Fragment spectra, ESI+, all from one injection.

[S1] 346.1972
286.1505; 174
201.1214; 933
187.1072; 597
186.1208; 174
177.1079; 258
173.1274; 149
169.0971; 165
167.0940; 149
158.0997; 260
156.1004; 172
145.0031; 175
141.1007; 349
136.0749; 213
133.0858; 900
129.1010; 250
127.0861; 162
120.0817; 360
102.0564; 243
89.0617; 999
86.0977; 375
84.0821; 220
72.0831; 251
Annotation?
The ion is C15H28N3O6+. A better scan would help confirm this. RT 2.7 min.

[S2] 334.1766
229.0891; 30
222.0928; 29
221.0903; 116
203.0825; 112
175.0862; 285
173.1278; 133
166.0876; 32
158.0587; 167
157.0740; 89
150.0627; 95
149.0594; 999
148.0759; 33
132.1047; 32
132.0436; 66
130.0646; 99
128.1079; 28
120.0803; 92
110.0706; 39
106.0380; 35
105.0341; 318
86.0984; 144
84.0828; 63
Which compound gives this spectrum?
Fragments with one fitting formula: 173.1278 C8H17N2O2+, 130.0646 C9H8N+, 120.0803 C8H10N+. RT 3.1 min.

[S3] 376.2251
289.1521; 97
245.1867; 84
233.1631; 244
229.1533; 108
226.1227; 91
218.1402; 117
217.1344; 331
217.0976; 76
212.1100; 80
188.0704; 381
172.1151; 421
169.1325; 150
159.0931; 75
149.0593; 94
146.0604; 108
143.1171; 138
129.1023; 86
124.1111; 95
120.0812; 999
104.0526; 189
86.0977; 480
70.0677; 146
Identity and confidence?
Fragments with one fitting formula: 129.1023 C6H13N2O+. RT 3.4 min.

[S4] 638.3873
426.2867; 30
425.2775; 202
424.2524; 38
337.1023; 30
328.2212; 35
325.1889; 31
312.1708; 38
311.1689; 179 C13H27O8+
290.1139; 30
254.1494; 69 C12H20N3O3+
216.1448; 73 C8H18N5O2+
215.1380; 999 C10H19N2O3+
214.1175; 148 C9H16N3O3+
211.1426; 150 C9H17N5O+•
189.0693; 44 C15H9+
187.1283; 35
186.1223; 255
183.1481; 131 C10H19N2O+
136.0734; 54
110.0702; 42 C5H8N3+
104.0550; 41
86.0976; 55
Best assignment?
Ion C30H52N7O8+, likely [M+H]+ of C30H51N7O8; structure open. RT 3.6 min.

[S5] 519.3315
455.3132; 418 C29H43O4+ (CH2O2 + H2O lost)
437.3035; 334 C29H41O3+ (CH6O4 lost)
409.3097; 535 C28H41O2+ (C2H6O5 lost)
391.2993; 526 C28H39O+ (C2H8O6 lost)
235.1317; 429 C14H19O3+
231.1363; 182
203.1423; 301 C14H19O+
201.1635; 700 C15H21+
191.1426; 522 C13H19O+
189.1631; 268 C14H21+
187.1474; 999 C14H19+
185.1316; 213 C14H17+
175.1477; 388 C13H19+
173.1319; 462 C13H17+
163.1475; 290 C12H19+
161.1306; 221
159.1167; 199 C12H15+
147.1164; 644 C11H15+
135.1167; 245 C10H15+
133.1009; 320 C10H13+
131.0858; 227 C10H11+
119.0851; 351 C9H11+
Annotation?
Likely CC1(C)CCC2(C(=O)O)CCC3(C)C(=CCC4C5(C)CC(O)C(O)C(C)(C(=O)O)C5CCC43C)C2C1O or a close isomer (C30H46O7, [M+H]+). RT 3.9 min.

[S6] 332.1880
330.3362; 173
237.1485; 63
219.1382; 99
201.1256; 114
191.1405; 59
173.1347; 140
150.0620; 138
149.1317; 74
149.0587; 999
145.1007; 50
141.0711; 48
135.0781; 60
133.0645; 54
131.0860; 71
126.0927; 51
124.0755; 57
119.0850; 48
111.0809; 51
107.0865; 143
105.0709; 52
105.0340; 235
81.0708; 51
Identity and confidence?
Fragments with one fitting formula: 149.1317 C11H17+, 145.1007 C11H13+, 124.0755 C7H10NO+. RT 4.1 min.

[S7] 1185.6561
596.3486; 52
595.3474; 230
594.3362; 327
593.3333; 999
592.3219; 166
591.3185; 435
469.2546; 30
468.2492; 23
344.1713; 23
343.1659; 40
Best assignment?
The ion is C66H89N8O12+. This ion alone may not settle the call. Much of the strong signal is not assigned to this ion. RT 4.1 min.

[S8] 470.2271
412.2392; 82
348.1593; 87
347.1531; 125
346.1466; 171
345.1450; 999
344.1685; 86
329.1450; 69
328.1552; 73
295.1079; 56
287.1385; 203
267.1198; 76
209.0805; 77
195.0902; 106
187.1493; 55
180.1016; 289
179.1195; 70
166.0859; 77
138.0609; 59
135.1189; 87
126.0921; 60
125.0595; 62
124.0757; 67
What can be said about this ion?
Fragments with one fitting formula: 125.0595 C7H9O2+, 124.0757 C7H10NO+. RT 4.4 min.

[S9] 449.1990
449.1996; 92 precursor
431.3357; 131
430.3288; 329
406.3069; 49
401.2999; 25
273.2187; 96
256.2107; 29
255.2100; 42 C19H27+ (C8H3ClN2O2 lost)
239.1277; 195
238.1217; 999 C16H16NO+
210.0892; 105
195.0880; 42
182.0960; 94 C13H12N+
180.1021; 49 C10H14NO2+
166.0877; 36
156.0776; 84
147.1156; 31
135.1160; 39
117.0704; 44 C9H9+
110.0726; 27
99.0444; 29
91.0543; 26
Identity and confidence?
Likely NC(=O)C(CCN1CCC(O)(c2ccc(Cl)cc2)CC1)(c1ccccc1)c1ccccc1 (C27H29ClN2O2, [M+H]+). A better scan would help confirm this. RT 4.6 min.
Candidates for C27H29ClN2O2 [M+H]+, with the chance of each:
NC(=O)C(CCN1CCC(O)(c2ccc(Cl)cc2)CC1)(c1ccccc1)c1ccccc1: 0.71
none of these: 0.29

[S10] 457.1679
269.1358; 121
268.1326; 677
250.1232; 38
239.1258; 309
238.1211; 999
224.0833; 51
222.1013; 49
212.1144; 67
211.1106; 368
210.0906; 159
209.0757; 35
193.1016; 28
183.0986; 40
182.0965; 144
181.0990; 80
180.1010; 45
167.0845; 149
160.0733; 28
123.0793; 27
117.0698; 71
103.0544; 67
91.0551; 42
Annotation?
Fragments with one fitting formula: 117.0698 C9H9+, 103.0544 C8H7+. RT 4.7 min.

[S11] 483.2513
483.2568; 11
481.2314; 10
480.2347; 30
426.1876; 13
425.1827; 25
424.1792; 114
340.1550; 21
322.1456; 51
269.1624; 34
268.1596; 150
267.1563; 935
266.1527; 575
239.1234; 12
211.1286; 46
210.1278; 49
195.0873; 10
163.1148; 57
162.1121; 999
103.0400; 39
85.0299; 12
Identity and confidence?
Mass differences fit C3H9N to 424.1792. Fragments with one fitting formula: 162.1121 C7H16NO3+. RT 5.1 min.

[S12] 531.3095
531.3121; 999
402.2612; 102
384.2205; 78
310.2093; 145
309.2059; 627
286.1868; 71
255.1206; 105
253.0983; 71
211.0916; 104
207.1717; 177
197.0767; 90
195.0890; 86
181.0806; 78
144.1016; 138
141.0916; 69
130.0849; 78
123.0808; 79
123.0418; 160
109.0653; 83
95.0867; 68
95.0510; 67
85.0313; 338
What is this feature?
Fragments with one fitting formula: 144.1016 C7H14NO2+, 123.0808 C8H11O+. RT 5.3 min.

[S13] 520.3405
520.3398; 121 precursor
502.3229; 69
337.2715; 80
291.1967; 59
261.1085; 58 C8H22O7P+
258.1097; 59 C8H21NO6P+
255.1226; 64
253.1437; 86 C14H21O4+
185.0749; 69
184.0735; 999 C5H15NO4P+
181.0844; 98
167.0675; 57
165.0509; 78
139.0738; 128
137.0587; 57 C8H9O2+
123.0790; 135
123.0427; 76
109.1021; 89
109.0659; 96
104.1088; 231
99.0450; 101
81.0723; 60
Annotation?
Best ion formula, uncertain: C26H51NO7P+. A better scan would help confirm this. RT 6.3 min.

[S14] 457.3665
457.3667; 171 precursor
439.3535; 346
421.3495; 152
219.1765; 277
217.1563; 163
203.1789; 533 C15H23+
175.1474; 382 C13H19+
173.1305; 211
161.1327; 427 C12H17+
159.1171; 220 C12H15+
149.1314; 238 C11H17+
147.1158; 576 C11H15+
135.1168; 999 C10H15+
133.1018; 265 C10H13+
127.1116; 152 C8H15O+
123.1169; 312 C9H15+
123.0408; 165
121.1018; 323 C9H13+
119.0853; 280 C9H11+
109.1022; 367
107.0865; 169
95.0864; 252
Identity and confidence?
Ion C30H49O3+, likely [M+H]+ of C30H48O3; structure open. RT 6.5 min.

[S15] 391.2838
389.3643; 45
389.2659; 59
335.1892; 59
333.1963; 47
333.1675; 56
193.0803; 58
165.0883; 49
150.0266; 86
149.0225; 999 C8H5O3+
137.0962; 71 C9H13O+
131.0752; 51
123.1181; 99
115.0783; 46
113.0578; 54
111.0815; 50
109.1031; 87
109.0657; 79
99.0859; 54
99.0457; 62
97.0664; 118
95.0857; 64 C7H11+
93.0706; 47 C7H9+
What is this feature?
Tentatively Dioctyl Phthalate, CCCCCCCCOC(=O)c1ccccc1C(=O)OCCCCCCCC or a related isomer (C24H38O4, [M+H]+). RT 9.2 min.

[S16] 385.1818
311.1455; 92 C14H24NaO6+ (C3H6O2 lost)
295.1514; 90 C14H24NaO5+ (C3H6O3 lost)
255.1199; 999 C11H20NaO5+ (C6H10O3 lost)
253.1393; 81
253.1040; 79 C11H18NaO5+ (C6H12O3 lost)
237.1084; 203 C11H18NaO4+ (C6H12O4 lost)
225.0736; 130 C9H14NaO5+ (C8H16O3 lost)
223.0953; 81
197.0776; 138 C8H14NaO4+ (C9H16O4 lost)
195.0973; 104
183.0625; 467 C7H12NaO4+
182.0857; 98
181.0816; 240
179.1033; 144 C9H16NaO2+
179.0659; 121
165.0532; 82
163.0734; 82 C8H12NaO2+
138.0643; 88
137.0571; 225 C6H10NaO2+
125.0216; 146 C4H6NaO3+
123.0417; 604 C5H8NaO2+
121.0635; 336
Best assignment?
Best ion formula, uncertain: C17H30NaO8+. RT 12.0 min.

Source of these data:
Organism: Homo sapiens
Mass spectrometer: maXis
Preparation in this study: Fecal extracts analysed by C18 reversed-phase UHPLC with positive-mode LC-MS/MS on a Bruker maXis Impact.
Time: baseline
Treatment: baseline before ketone supplementation
Method: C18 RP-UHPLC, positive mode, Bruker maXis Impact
Material: feces
Title: OSU - STAK - Human Fecal Samples - Ketone Supplementation
